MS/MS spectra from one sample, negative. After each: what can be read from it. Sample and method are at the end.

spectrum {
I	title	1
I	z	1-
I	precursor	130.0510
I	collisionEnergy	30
{130.0510, 100%} = C5H8NO3- precursor
{128.0354, 23%}
{114.0197, 27%} = C4H4NO3- loss of CH4
{113.0357, 26%}
{112.0405, 3%} = C5H6NO2- loss of H2O
{95.0252, 5%}
{88.0403, 4%} = C3H6NO2- loss of C2H2O
{84.0455, 4%} = C4H6NO- loss of CH2O2
{73.0295, 3%} = C3H5O2- loss of C2H3NO
{72.0092, 3%} = C2H2NO2- loss of C3H6O
{71.0250, 3%}
{71.0139, 4%} = C3H3O2- loss of C2H5NO
{70.0298, 8%} = C3H4NO- loss of C2H4O2
{68.0506, 3%} = C4H6N- loss of CH2O3
}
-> Composition C5H8NO3-; not identified further. A better scan would help confirm this. Elutes at 334 s.

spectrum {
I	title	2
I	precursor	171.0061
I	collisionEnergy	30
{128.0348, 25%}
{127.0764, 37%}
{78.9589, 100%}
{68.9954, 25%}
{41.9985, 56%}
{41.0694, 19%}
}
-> Composition C3H8O6P-; not identified further. A better scan would help confirm this. Much of the strong signal is not assigned to this ion. Elutes at 334 s.

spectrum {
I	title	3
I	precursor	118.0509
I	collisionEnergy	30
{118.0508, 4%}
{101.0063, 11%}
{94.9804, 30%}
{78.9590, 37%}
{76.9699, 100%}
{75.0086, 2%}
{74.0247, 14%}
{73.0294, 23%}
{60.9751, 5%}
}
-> Ion formula probably C4H8NO3-. Much of the strong signal is not assigned to this ion. Elutes at 334 s.

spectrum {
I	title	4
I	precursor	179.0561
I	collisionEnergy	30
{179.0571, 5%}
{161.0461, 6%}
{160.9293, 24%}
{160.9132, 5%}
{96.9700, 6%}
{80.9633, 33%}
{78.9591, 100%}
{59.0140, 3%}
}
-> Ion formula probably C6H11O6-. Much of the strong signal is not assigned to this ion. The spectrum may be mixed. Elutes at 334 s.

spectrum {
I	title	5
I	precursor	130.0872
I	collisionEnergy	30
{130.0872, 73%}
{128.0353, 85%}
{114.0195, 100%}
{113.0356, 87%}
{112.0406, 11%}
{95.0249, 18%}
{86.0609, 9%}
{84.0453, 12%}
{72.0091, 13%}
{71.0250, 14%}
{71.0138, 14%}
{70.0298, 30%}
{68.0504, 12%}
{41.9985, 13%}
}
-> Composition C6H12NO2-; not identified further. Elutes at 334 s.

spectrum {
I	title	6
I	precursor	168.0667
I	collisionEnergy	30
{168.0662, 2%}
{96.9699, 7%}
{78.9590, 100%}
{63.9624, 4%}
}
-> Likely inorganic or metal-containing ion. Elutes at 335 s.

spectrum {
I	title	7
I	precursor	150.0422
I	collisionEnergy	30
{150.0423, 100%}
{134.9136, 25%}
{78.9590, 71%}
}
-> Ion formula probably C5H4N5O-. A better scan would help confirm this. Elutes at 335 s.

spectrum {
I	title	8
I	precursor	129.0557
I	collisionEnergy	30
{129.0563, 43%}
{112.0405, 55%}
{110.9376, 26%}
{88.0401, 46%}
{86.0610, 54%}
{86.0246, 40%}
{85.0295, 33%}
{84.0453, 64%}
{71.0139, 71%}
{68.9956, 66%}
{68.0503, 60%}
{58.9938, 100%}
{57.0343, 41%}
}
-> Composition C6H9O3-; not identified further. Elutes at 335 s.

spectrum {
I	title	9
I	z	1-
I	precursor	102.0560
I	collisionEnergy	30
{85.0488, 6%}
{74.0248, 100%} = C2H4NO2- loss of C2H4
{72.0092, 8%} = C2H2NO2- loss of C2H6
{60.0091, 3%}
{59.0140, 4%}
}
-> Composition C4H8NO2-; not identified further. A better scan would help confirm this. Elutes at 336 s.

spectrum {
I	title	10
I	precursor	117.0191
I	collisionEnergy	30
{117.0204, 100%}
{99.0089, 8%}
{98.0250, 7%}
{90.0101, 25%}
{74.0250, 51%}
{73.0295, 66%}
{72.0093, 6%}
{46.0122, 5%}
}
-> Composition C4H5O4-; not identified further. Elutes at 336 s.

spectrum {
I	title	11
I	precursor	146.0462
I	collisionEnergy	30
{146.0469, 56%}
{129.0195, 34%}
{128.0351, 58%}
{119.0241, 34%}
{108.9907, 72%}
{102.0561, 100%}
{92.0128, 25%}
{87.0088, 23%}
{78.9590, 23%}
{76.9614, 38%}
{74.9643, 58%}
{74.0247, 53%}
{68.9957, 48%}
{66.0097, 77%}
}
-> Composition C5H8NO4-; not identified further. Elutes at 336 s.

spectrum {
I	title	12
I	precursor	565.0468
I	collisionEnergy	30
{323.0283, 8%} = C9H12N2O9P-
{306.0779, 13%} = C14H15N2O4P-•
{304.0623, 8%}
{272.0890, 10%}
{254.0788, 6%}
{203.0860, 45%}
{202.0788, 100%}
{201.0711, 7%}
{179.0465, 4%}
{175.0194, 3%}
{160.0074, 4%}
{143.0467, 8%} = C5H7N2O3-
{128.0354, 8%} = C5H6NO3-
{96.9699, 5%} = H2O4P-
}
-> Ion C15H23N2O17P2-, likely [M-H]- of C15H24N2O17P2; structure open. Elutes at 337 s.
Chance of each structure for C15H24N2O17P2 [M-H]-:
- 30% Uridine diphosphate glucose, O=c1nc(O)ccn1C1OC(COP(=O)(O)OP(=O)(O)OC2OC(CO)C(O)C(O)C2O)C(O)C1O
- 70% none of these

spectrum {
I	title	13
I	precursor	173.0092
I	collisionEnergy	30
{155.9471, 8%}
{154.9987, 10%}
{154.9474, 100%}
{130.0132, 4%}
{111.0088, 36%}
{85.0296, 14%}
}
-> Composition C6H5O6-; not identified further. This ion alone may not settle the call. Much of the strong signal is not assigned to this ion. The spectrum may be mixed. Elutes at 337 s.

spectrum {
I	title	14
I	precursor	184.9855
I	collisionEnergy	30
{184.9857, 12%} = C3H6O7P- precursor
{161.8442, 3%}
{114.9581, 100%}
{96.9695, 83%} = H2O4P- loss of C3H4O3
{78.9590, 96%} = O3P-
{56.9729, 3%}
}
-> Composition C3H6O7P-; not identified further. The spectrum may be mixed. Elutes at 337 s.

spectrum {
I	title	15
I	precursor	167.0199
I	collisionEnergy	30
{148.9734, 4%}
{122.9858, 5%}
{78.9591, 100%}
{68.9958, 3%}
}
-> Likely inorganic or metal-containing ion. Elutes at 337 s.

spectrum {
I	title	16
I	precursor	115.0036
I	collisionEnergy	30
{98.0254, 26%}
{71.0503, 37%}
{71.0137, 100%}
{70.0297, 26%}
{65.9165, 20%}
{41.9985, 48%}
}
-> Composition C4H3O4-; not identified further. The spectrum may be mixed. Elutes at 337 s.

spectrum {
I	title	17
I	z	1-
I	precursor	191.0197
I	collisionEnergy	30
{191.0196, 17%} = C6H7O7- precursor
{173.0089, 24%} = C6H5O6- loss of H2O
{154.9984, 19%}
{129.0192, 15%} = C5H5O4- loss of CH2O3
{117.0192, 23%} = C4H5O4- loss of C2H2O3
{112.0120, 4%}
{111.0087, 100%} = C5H3O3- loss of CH4O4
{101.0242, 2%}
{87.0086, 8%} = C3H3O3-
{85.0294, 36%} = C4H5O2-
{78.9591, 2%}
{73.0294, 7%} = C3H5O2-
{72.9930, 13%} = C2HO3-
{57.0344, 2%}
}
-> Likely Citric acid, O=C(O)CC(O)(CC(=O)O)C(=O)O (C6H8O7, [M-H]-). Elutes at 338 s.
Chance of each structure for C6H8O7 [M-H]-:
- 75% Citric acid, O=C(O)CC(O)(CC(=O)O)C(=O)O
- 25% none of these

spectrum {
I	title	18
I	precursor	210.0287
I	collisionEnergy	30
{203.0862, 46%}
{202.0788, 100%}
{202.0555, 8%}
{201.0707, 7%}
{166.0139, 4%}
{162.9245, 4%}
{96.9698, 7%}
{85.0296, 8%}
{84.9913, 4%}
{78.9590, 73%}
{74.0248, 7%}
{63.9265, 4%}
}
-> Composition C4H9N3O5P-; not identified further. Much of the strong signal is not assigned to this ion. Elutes at 338 s.

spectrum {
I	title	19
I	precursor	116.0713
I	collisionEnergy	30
{116.0719, 95%} = C5H10NO2- precursor
{98.0250, 25%}
{90.0098, 15%}
{74.0247, 14%} = C2H4NO2- loss of C3H6
{73.0294, 100%} = C3H5O2- loss of C2H5N
{72.0455, 16%} = C3H6NO- loss of C2H4O
{71.9439, 12%}
{71.0142, 19%} = C3H3O2- loss of C2H7N
{64.0172, 14%}
{53.8979, 13%}
}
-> Ion C5H10NO2-, likely [M-H]- of C5H11NO2; structure open. The spectrum may be mixed. Elutes at 338 s.

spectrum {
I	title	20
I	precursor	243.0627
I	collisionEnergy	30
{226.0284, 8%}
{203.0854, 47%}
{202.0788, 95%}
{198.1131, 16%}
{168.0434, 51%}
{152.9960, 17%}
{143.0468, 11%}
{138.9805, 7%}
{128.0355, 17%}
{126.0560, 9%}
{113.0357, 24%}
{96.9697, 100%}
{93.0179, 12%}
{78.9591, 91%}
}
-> By mass alone: 128.0355 C5H6NO3-, 126.0560 C6H8NO2-, 113.0357 C4H5N2O2-. Elutes at 338 s.

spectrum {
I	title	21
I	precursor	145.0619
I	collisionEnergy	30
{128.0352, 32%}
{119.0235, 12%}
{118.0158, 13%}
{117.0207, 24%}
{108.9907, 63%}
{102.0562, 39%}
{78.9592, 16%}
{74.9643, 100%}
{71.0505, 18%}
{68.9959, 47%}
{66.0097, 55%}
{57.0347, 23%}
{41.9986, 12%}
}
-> Ion C5H9N2O3-, likely [M-H]- of C5H10N2O3; structure open. Elutes at 338 s.

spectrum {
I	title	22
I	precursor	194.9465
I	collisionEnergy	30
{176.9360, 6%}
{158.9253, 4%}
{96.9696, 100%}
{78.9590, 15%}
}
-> Likely inorganic or metal-containing ion. Elutes at 339 s.

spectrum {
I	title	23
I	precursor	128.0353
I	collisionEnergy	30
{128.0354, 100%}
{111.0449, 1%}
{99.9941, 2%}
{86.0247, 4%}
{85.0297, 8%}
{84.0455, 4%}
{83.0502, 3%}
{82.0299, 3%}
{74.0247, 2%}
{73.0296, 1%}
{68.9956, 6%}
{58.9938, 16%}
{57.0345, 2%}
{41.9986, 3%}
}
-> Composition C5H6NO3-; not identified further. Elutes at 339 s.

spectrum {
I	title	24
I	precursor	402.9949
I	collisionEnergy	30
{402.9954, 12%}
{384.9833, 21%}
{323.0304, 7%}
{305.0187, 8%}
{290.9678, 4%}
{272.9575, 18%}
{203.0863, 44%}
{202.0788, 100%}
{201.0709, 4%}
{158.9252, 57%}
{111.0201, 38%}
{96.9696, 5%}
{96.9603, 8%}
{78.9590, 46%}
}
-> Composition C9H13N2O12P2-; not identified further. Much of the strong signal is not assigned to this ion. Elutes at 339 s.

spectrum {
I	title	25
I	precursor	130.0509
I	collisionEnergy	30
{130.0510, 100%} = C5H8NO3- precursor
{128.0352, 29%}
{114.0196, 19%} = C4H4NO3- loss of CH4
{113.0359, 18%}
{112.0404, 4%} = C5H6NO2- loss of H2O
{95.0249, 5%}
{88.0402, 5%} = C3H6NO2- loss of C2H2O
{85.0292, 3%} = C4H5O2- loss of CH3NO
{71.0136, 4%} = C3H3O2- loss of C2H5NO
{70.0298, 4%} = C3H4NO- loss of C2H4O2
{68.9959, 3%}
{68.0505, 4%} = C4H6N- loss of CH2O3
{58.0297, 4%} = C2H4NO- loss of C3H4O2
{41.9985, 5%} = CNO- loss of C4H8O2
}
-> Composition C5H8NO3-; not identified further. Elutes at 339 s.

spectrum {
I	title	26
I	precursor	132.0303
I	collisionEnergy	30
{132.0310, 9%} = C4H6NO4- precursor
{115.0038, 100%} = C4H3O4- loss of NH3
{114.0198, 11%} = C4H4NO3- loss of H2O
{113.0359, 8%}
{96.9706, 4%}
{89.0245, 7%} = C3H5O3- loss of HNCO
{88.0403, 17%} = C3H6NO2- loss of CO2
{87.0453, 2%}
{77.0146, 6%}
{72.9932, 9%} = C2HO3- loss of C2H5NO
{71.0139, 37%} = C3H3O2- loss of CH3NO2
{70.0299, 5%} = C3H4NO- loss of CH2O3
{58.9167, 2%}
}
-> Composition C4H6NO4-; not identified further. A better scan would help confirm this. Elutes at 339 s.

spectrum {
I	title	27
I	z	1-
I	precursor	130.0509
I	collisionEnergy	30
{130.0512, 100%} = C5H8NO3- precursor
{128.0356, 23%}
{115.0038, 6%}
{114.0197, 51%} = C4H4NO3- loss of CH4
{113.0356, 47%}
{95.0253, 8%}
{88.0404, 32%} = C3H6NO2- loss of C2H2O
{77.0147, 7%}
{73.0297, 9%} = C3H5O2- loss of C2H3NO
{72.0092, 10%} = C2H2NO2- loss of C3H6O
{71.0255, 6%}
{71.0141, 7%} = C3H3O2- loss of C2H5NO
{70.0300, 10%} = C3H4NO- loss of C2H4O2
{41.9986, 6%} = CNO- loss of C4H8O2
}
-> Composition C5H8NO3-; not identified further. A better scan would help confirm this. Elutes at 339 s.

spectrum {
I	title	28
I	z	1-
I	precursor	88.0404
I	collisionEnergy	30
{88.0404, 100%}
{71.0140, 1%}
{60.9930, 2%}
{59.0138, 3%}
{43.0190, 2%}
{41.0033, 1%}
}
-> Precursor loses NH3 to 71.0140, CH3NO to 43.0190. By mass alone: 71.0140 C3H3O2-, 59.0138 C2H3O2-, 43.0190 C2H3O-, 41.0033 C2HO-. Elutes at 340 s.

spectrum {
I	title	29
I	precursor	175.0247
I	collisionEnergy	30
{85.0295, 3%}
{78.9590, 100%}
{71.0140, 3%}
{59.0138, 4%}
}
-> Ion C6H7O6-, likely [M-H]- of C6H8O6; structure open. Much of the strong signal is not assigned to this ion. The spectrum may be mixed. Elutes at 340 s.

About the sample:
Instrument: Thermo Orbitrap Exploris 120
Preparation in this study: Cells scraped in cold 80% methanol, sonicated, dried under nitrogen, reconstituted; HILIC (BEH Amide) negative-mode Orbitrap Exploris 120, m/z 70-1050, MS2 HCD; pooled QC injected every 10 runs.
Run type: pooled QC
Sample metadata: chromatography: HILIC; ACQUITY UPLC BEH Amide (150 x 2.1 mm, 1.7 μm); material: Tumor cells
Dataset: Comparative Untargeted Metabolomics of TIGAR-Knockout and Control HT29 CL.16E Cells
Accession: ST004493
